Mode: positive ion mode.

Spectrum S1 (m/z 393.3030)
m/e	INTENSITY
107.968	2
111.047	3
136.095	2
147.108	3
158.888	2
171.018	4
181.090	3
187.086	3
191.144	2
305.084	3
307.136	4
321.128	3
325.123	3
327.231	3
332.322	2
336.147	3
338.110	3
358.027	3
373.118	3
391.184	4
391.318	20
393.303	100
Ion formula probably C24H41O4+. A better scan would help confirm this. tR 7.7 min.

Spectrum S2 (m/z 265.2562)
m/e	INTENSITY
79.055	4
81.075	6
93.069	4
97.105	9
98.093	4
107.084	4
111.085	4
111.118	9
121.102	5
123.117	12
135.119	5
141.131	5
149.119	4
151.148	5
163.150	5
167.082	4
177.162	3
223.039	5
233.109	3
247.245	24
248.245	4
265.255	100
Losses from the precursor: H2O to 247.245. tR 7.6 min.

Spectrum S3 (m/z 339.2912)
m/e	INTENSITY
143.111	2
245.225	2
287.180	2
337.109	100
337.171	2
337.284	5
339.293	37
Ion formula probably C21H39O3+. A better scan would help confirm this. Some main peaks are unassigned, so the spectrum may be mixed. tR 7.4 min.

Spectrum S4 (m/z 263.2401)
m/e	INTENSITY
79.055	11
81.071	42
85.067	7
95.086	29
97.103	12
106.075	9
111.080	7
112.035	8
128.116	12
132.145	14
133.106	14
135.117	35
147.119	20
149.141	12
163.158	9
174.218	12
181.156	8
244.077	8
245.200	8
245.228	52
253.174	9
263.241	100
Losses from the precursor: H2O to 245.228. tR 7.2 min.

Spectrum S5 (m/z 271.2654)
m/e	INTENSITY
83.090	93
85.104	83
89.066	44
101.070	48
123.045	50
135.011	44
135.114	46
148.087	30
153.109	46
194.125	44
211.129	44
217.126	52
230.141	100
Composition C17H35O2+; not identified further. A better scan would help confirm this. tR 7.8 min.

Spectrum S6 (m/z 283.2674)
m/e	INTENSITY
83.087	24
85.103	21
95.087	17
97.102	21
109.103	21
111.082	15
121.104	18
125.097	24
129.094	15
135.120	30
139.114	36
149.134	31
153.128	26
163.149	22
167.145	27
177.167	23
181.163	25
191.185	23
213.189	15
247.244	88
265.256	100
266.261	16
Losses from the precursor: H2O to 265.256. tR 7.6 min.

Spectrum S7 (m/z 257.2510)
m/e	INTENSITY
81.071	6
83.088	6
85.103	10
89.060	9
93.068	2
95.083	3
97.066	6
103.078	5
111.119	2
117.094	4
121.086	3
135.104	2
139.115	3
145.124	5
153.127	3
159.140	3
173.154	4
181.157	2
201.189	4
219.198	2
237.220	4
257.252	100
Losses from the precursor: C4H8 to 201.189. tR 7.5 min.

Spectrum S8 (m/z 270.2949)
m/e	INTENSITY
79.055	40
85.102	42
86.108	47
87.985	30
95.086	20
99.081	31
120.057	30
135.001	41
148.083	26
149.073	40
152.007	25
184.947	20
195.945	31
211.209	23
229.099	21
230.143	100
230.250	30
No confident match or formula. tR 7.9 min.

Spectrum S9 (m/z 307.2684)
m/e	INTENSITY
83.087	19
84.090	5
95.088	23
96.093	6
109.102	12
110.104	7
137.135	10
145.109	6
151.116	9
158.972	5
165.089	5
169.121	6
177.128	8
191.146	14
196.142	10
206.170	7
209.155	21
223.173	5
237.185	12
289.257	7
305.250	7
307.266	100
Losses from the precursor: H2O to 289.257. tR 7.4 min.

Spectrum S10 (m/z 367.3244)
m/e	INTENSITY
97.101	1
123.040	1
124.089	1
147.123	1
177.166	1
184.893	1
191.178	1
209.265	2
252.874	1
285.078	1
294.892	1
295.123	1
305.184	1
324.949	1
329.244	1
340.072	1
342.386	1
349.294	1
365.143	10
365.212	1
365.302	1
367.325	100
Low-mass fragments fit 147.123 C5H15N4O+, 97.101 C7H13+. tR 8.0 min.

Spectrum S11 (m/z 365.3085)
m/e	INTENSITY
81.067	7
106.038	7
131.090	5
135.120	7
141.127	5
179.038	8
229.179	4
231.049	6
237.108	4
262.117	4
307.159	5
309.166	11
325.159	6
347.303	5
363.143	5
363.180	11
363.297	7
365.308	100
Ion formula probably C23H41O3+. A better scan would help confirm this. tR 7.5 min.

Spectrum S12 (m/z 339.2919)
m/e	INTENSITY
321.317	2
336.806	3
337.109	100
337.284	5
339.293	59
Ion formula probably C21H39O3+. A better scan would help confirm this. Some main peaks are unassigned, so the spectrum may be mixed. tR 7.4 min.

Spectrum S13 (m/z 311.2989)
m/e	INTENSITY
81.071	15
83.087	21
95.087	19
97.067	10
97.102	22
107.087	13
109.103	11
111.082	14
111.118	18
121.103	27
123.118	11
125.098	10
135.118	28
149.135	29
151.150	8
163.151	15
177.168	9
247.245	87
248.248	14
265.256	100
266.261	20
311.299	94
Losses from the precursor: C2H6O to 265.256. Low-mass fragments fit 111.118 C8H15+, 97.102 C7H13+, 83.087 C6H11+, 81.071 C6H9+. tR 7.5 min.

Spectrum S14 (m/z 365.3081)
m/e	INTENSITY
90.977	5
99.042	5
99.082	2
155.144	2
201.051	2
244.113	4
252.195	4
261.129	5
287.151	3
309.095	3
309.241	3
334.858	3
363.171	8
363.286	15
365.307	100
Ion formula probably C23H41O3+. A better scan would help confirm this. tR 7.5 min.

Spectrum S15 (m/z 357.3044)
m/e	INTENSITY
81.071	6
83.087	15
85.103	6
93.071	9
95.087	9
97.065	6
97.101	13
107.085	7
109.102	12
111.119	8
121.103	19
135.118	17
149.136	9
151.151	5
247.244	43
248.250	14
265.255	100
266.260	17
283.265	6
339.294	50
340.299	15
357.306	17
Losses from the precursor: H2O to 339.294. Low-mass fragments fit 135.118 C10H15+, 109.102 C8H13+, 107.085 C8H11+, 97.101 C7H13+, 81.071 C6H9+. tR 7.2 min.

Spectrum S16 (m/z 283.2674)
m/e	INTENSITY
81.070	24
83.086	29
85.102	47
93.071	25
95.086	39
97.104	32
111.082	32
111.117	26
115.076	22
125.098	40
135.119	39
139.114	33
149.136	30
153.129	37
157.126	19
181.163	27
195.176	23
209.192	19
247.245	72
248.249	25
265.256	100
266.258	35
Losses from the precursor: H2O to 265.256, 2 H2O to 247.245. Low-mass fragments fit 83.086 C6H11+, 81.070 C6H9+. tR 7.6 min.

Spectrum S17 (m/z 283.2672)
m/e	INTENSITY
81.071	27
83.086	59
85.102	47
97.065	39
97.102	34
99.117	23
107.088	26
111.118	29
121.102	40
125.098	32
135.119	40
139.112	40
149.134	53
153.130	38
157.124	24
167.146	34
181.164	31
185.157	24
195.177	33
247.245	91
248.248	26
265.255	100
Losses from the precursor: H2O to 265.255, 2 H2O to 247.245. Low-mass fragments fit 83.086 C6H11+, 81.071 C6H9+. tR 7.6 min.

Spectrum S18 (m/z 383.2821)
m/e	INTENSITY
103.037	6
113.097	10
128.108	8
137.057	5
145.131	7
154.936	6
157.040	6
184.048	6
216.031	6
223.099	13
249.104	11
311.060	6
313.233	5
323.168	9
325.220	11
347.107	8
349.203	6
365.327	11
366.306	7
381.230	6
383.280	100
Ion formula probably C22H39O5+. A better scan would help confirm this. tR 7.2 min.

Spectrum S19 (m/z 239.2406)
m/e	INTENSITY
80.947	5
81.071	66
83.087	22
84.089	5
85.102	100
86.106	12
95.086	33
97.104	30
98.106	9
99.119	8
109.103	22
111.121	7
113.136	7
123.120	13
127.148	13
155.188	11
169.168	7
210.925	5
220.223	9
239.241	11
Not annotated. tR 7.5 min.

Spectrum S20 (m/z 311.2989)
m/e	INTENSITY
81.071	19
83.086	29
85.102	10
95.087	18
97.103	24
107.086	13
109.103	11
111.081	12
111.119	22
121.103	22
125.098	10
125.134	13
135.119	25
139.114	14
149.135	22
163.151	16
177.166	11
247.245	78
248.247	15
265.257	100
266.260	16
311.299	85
Losses from the precursor: C2H6O to 265.257. Low-mass fragments fit 111.081 C7H11O+, 107.086 C8H11+, 85.102 C6H13+, 83.086 C6H11+, 81.071 C6H9+. tR 7.5 min.

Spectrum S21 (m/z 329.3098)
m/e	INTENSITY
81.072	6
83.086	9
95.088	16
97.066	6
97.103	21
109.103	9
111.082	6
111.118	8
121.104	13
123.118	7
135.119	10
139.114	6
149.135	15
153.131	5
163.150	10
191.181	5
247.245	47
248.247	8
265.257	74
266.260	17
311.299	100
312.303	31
Losses from the precursor: H2O to 311.299. Low-mass fragments fit 97.066 C6H9O+, 83.086 C6H11+. tR 7.5 min.

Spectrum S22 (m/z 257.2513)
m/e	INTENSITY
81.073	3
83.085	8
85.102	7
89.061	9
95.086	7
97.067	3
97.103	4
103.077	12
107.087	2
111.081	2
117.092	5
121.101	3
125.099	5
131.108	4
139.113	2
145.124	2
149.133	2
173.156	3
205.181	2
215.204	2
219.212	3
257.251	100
Losses from the precursor: C3H6 to 215.204. tR 7.5 min.

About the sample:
Source: Homo sapiens
Mass spectrometer: impact
Preparation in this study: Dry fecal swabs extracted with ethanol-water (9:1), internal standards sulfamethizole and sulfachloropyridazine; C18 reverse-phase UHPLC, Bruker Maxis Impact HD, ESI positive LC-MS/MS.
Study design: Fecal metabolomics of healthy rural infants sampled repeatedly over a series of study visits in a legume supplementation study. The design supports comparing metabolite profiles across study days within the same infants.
Sample metadata: time: day 12; extract: ethanol-water (9:1); material: feces; clinical group: healthy; method: C18 reverse phase, ESI positive, Maxis Impact HD
Data set: Malawi Legume Study
MassIVE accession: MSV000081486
